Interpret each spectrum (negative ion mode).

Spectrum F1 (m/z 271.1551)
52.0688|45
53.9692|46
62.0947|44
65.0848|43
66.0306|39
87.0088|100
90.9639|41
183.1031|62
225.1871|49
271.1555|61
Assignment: Tentative composition C14H23O5-. A better scan would help confirm this. The spectrum may be mixed. Eluted at 337 s. Collision energy 30.

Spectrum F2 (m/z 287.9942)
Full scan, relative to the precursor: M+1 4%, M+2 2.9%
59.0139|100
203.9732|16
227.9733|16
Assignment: Mass differences fit C2H4O2 to 227.9733. Candidate ion formulas, none certain: C8H8N3O5P2- 0.68; C6H11NO8PS- 0.25. If right, neutral C8H9N3O5P2, [M-H]-. Under C8H8N3O5P2-: peaks explained: 227.9733 C6H4N3O3P2-, 203.9732 C4H4N3O3P2-, 59.0139 C2H3O2-. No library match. Eluted at 338 s. Collision energy 30.

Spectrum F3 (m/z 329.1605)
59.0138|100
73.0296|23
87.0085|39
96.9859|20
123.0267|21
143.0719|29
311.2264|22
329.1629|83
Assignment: Candidate ion formulas, none certain: C16H25O7- 0.83. Under C16H25O7-: assigned ions: 143.0719 C7H11O3-, 87.0085 C3H3O3-, 73.0296 C3H5O2-, 59.0138 C2H3O2-. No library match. The spectrum may be mixed. Eluted at 338 s. Collision energy 30.

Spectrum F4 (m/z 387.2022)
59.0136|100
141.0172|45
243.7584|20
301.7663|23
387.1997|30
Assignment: Composition C19H31O8-; not identified further. A better scan would help confirm this. The spectrum may be mixed. Eluted at 338 s. Collision energy 30.
Fragment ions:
59.0136 C2H3O2-
387.1997 C19H31O8- (precursor)

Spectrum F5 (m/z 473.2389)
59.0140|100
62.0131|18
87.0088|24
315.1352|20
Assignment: Tentative composition C23H37O10-. A better scan would help confirm this. The spectrum may be mixed. Eluted at 338 s. Collision energy 30.
Fragment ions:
59.0140 C2H3O2-
87.0088 C3H3O3-

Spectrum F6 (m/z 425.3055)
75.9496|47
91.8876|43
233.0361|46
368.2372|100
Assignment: Tentative composition C28H41O3-. A better scan would help confirm this. The spectrum may be mixed. Eluted at 338 s. Collision energy 30.

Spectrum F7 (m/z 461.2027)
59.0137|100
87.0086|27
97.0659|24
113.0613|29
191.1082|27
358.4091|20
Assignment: Composition C21H33O11-; not identified further. A better scan would help confirm this. The spectrum may be mixed. Eluted at 338 s. Collision energy 30.
Fragment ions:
59.0137 C2H3O2-
87.0086 C3H3O3-
97.0659 C6H9O-
113.0613 C6H9O2-
191.1082 C12H15O2-

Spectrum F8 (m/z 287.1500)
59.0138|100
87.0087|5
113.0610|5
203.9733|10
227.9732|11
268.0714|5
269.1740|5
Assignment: Tentative composition C14H23O6-. The spectrum may be mixed. Eluted at 338 s. Collision energy 30.
Fragment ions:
59.0138 C2H3O2-
87.0087 C3H3O3-
113.0610 C6H9O2-

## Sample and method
Organism: Caenorhabditis elegans
MS platform: Thermo Orbitrap ID-X Tribrid
Study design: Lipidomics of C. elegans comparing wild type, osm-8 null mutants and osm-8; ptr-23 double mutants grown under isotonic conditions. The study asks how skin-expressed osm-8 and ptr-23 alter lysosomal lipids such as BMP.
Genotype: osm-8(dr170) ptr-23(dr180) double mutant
Method: negative mode lipidomics, C18
Time: day 1 adult
Material: whole worms (day 1 adults)
Medium: NGM plates with OP50, 51 mM NaCl
Project: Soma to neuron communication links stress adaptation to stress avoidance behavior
